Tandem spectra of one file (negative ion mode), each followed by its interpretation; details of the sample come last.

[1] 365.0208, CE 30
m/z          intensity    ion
120.9945     47
210.9906     100          C5H7O7S-
Interpretation: Likely formula C12H14O11S ([M-H]-, ion C12H13O11S-). A better scan would help confirm this. Estimated probability 0.91. Observed at 1.6 min.

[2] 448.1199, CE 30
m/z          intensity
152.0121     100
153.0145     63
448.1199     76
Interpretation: Tentatively O=C(O)c1cc(OC2OC(CO)C(O)C(O)C2OC2OCC(O)(CO)C2O)ccc1O or a related isomer (C18H24O13, [M-H]-). The selected precursor is its M+1 isotope peak. Estimated probability 0.51. Observed at 1.6 min.

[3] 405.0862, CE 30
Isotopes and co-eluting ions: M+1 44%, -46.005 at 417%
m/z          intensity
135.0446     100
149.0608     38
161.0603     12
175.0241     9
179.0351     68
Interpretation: Unassigned. Observed at 2.2 min.

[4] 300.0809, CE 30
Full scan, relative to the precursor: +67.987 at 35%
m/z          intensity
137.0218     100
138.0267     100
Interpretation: Tentative composition C13H15O8-. The selected precursor is its M+1 isotope peak. Observed at 2.3 min.

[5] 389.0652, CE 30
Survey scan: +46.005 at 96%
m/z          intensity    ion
176.0114     23
191.0357     13           C10H7O4-
191.0558     100          C7H11O6-
Interpretation: Tentative composition C16H18ClO9-. Estimated probability 0.52. Observed at 3.3 min.
Candidates for C16H18O9 [M+Cl]-, with the chance of each: Chlorogenic Acid, O=C(C=Cc1ccc(O)c(O)c1)OC1CC(O)(C(=O)O)CC(O)C1O, p=0.16 | other, p=0.84

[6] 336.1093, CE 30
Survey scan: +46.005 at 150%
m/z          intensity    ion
131.0371     100          C8H5NO-•
132.0456     37           C8H6NO-
Interpretation: Tentative composition C16H18NO7-. Estimated probability 0.60. Observed at 3.6 min.

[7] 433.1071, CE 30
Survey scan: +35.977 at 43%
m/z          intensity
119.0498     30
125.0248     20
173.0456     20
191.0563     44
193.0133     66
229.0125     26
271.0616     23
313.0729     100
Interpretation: By mass alone: 173.0456 C7H9O5-, 125.0248 C6H5O3-. Observed at 3.7 min.

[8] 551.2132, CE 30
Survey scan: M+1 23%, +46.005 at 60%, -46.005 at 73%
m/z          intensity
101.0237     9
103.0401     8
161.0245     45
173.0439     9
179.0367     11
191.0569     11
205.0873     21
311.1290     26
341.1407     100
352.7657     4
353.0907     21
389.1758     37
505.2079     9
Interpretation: By mass alone: 103.0401 C4H7O3-, 101.0237 C4H5O3-. Observed at 4.0 min.

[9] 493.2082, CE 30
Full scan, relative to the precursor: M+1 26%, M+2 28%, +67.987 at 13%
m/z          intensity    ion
135.0441     7            C8H7O2-
161.0243     100          C9H5O3-
493.2100     29           C25H33O10- (precursor)
Interpretation: Likely formula C25H34O10 ([M-H]-, ion C25H33O10-). Estimated probability 0.84. Observed at 4.2 min.

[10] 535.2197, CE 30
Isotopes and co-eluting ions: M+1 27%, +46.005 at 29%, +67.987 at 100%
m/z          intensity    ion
133.0290     17           C8H5O2-
161.0236     100          C9H5O3-
173.0445     10           C7H9O5-
355.2488     9
535.2198     47           C27H35O11- (precursor)
Interpretation: Tentative composition C27H35O11-. Estimated probability 0.73. Observed at 4.3 min.

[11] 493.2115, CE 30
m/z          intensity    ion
133.0288     8            C8H5O2-
135.0443     5            C8H7O2-
161.0243     100          C9H5O3-
179.0343     16           C9H7O4-
315.1826     11
447.2257     14
493.2106     32           C25H33O10- (precursor)
Interpretation: Likely formula C25H34O10 ([M-H]-, ion C25H33O10-). Estimated probability 0.83. The spectrum may be mixed. Observed at 4.3 min.

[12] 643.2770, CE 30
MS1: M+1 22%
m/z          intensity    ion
161.0249     36           C9H5O3-
323.1054     33           C21H13N3O-•
488.1865     100          C32H26NO4-
Interpretation: Likely formula C35H40N4O8 ([M-H]-, ion C35H39N4O8-). A better scan would help confirm this. Estimated probability 0.72. Observed at 4.6 min.
Candidates for C35H40N4O8 [M-H]-, with the chance of each: C=CC1=C(C)C(Cc2[nH]c(C3c4[nH]c(Cc5[nH]c(C=O)c(C)c5CCO)c(C)c4C(=O)C3C(=O)OC)c(CCC(=O)O)c2C)NC1=O, p=0.24 | other, p=0.76

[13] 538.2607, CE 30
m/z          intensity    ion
164.0716     27           C9H10NO2-
165.0741     50           C10H13S-
173.0459     100          C7H9O5-
330.1714     48
331.1758     74           C16H27O7-
375.0718     57
376.0725     60
433.2811     48           C25H39NO5-•
538.2612     66           C26H40N3O7S- (precursor)
Interpretation: Tentative composition C26H40N3O7S-. This ion alone may not settle the call. Estimated probability 0.60. The spectrum may be mixed. Observed at 4.9 min.

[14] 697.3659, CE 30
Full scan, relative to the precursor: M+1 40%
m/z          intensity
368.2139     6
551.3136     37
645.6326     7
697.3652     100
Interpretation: Tentative composition C32H57O16-. A better scan would help confirm this. Observed at 5.3 min.

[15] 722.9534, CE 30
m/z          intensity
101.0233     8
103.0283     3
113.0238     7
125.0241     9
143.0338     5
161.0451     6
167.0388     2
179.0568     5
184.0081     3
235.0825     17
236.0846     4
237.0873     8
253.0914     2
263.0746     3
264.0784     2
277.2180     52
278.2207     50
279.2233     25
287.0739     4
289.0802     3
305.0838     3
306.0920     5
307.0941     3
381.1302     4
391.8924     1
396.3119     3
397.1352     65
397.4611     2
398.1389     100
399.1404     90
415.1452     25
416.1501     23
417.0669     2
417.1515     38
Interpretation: By mass alone: 125.0241 C6H5O3-, 113.0238 C5H5O3-. The spectrum may be mixed. Observed at 6.3 min.

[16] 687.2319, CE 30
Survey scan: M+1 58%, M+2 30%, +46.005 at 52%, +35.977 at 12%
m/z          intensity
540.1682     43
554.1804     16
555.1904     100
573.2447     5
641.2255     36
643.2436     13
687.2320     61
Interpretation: Neutral losses: CH2O2 to 641.2255. Tentative formulas, best first: C43H37ClFO5-, score 0.17. Observed at 6.5 min.

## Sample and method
Organism or sample type: Ipomoea batatas
Acquired on: Shimadzu LCMS-9030
Sample metadata: method: reversed-phase C18, negative mode, Shimadzu LCMS-9030 qTOF; extract: 80% methanol; material: leaves; strain: Blesbok; number: 4; chromatography: Reversed phase; Shim pack Velox C18 (100 x 2.1 mm, 2.7 um)
Data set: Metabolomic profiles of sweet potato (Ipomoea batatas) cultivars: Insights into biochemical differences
